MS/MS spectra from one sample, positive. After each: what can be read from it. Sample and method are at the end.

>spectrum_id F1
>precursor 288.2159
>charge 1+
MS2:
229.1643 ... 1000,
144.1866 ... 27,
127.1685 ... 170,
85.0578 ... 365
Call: Tentative composition C15H30NO4+. This scan alone may not settle the call. Much of the strong signal is not assigned to this ion. tR 631 s.

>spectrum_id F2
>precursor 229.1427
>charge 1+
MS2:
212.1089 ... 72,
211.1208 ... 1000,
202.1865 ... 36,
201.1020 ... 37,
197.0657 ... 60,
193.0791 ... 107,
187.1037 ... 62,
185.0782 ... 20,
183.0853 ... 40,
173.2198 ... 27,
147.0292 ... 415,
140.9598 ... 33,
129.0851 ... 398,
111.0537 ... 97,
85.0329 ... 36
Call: Tentative composition C12H21O4+. This scan alone may not settle the call. Much of the strong signal is not assigned to this ion. tR 632 s.

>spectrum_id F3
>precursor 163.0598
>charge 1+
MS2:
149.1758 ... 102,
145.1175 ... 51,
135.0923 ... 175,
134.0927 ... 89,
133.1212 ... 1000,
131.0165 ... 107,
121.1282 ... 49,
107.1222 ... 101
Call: Tentative composition C6H11O5+. This scan alone may not settle the call. Much of the strong signal is not assigned to this ion. tR 632 s.

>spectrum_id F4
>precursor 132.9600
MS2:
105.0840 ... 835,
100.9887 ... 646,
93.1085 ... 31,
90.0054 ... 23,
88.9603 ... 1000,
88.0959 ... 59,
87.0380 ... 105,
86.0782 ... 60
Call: Reads as inorganic or metal-containing ion. This scan alone may not settle the call. tR 632 s.

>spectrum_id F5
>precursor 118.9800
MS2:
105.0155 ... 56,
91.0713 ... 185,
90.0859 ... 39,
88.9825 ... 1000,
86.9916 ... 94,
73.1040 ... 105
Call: Reads as inorganic or metal-containing ion. This scan alone may not settle the call. tR 632 s.

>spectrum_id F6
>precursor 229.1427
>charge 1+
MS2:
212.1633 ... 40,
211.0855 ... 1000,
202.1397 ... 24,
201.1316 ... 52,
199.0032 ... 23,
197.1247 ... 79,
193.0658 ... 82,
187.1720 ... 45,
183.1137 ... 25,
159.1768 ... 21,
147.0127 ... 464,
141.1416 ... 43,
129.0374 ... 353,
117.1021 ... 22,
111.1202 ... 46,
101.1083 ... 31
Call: The ion is C12H21O4+. This scan alone may not settle the call. Much of the strong signal is not assigned to this ion. tR 632 s.

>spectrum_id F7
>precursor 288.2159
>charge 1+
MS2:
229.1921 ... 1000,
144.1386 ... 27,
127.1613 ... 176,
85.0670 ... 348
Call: The ion is C15H30NO4+. This scan alone may not settle the call. Much of the strong signal is not assigned to this ion. tR 633 s.

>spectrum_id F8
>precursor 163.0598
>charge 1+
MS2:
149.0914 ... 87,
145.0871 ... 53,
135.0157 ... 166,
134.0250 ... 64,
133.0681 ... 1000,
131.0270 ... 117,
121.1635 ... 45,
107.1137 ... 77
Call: Tentative composition C6H11O5+. This scan alone may not settle the call. Much of the strong signal is not assigned to this ion. tR 633 s.

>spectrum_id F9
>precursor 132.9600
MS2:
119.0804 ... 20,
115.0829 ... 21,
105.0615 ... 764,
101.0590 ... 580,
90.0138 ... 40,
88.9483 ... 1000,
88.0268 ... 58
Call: Reads as inorganic or metal-containing ion. This scan alone may not settle the call. tR 633 s.

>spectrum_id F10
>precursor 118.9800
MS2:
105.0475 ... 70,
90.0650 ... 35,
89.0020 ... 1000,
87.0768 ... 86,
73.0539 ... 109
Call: Reads as inorganic or metal-containing ion. This scan alone may not settle the call. tR 633 s.

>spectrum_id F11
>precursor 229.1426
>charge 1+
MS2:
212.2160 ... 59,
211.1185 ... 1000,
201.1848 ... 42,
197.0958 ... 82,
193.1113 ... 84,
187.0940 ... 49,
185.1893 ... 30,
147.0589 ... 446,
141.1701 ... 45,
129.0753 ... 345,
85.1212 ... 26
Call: The ion is C12H21O4+. This scan alone may not settle the call. Much of the strong signal is not assigned to this ion. tR 633 s.

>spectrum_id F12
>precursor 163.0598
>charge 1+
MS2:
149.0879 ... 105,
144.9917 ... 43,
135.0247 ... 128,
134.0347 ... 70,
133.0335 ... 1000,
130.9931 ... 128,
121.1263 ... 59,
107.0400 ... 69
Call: Tentative composition C6H11O5+. This scan alone may not settle the call. Much of the strong signal is not assigned to this ion. tR 633 s.

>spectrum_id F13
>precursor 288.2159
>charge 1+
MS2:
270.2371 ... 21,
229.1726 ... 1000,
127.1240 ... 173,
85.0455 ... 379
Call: Tentative composition C15H30NO4+. This scan alone may not settle the call. Much of the strong signal is not assigned to this ion. tR 634 s.

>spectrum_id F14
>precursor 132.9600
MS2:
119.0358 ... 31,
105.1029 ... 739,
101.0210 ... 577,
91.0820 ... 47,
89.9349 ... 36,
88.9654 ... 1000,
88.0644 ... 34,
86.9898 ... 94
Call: Reads as inorganic or metal-containing ion. This scan alone may not settle the call. tR 634 s.

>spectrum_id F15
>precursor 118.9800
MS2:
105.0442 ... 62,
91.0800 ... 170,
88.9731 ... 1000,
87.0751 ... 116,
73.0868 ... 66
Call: Reads as inorganic or metal-containing ion. This scan alone may not settle the call. tR 634 s.

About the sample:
Sample origin: Homo sapiens
Instrument: LTQ Orbitrap Velos (Thermo Scientific)
Study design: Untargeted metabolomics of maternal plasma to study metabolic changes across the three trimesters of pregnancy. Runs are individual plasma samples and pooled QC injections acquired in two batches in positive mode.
Sample: material: maternal plasma
Title: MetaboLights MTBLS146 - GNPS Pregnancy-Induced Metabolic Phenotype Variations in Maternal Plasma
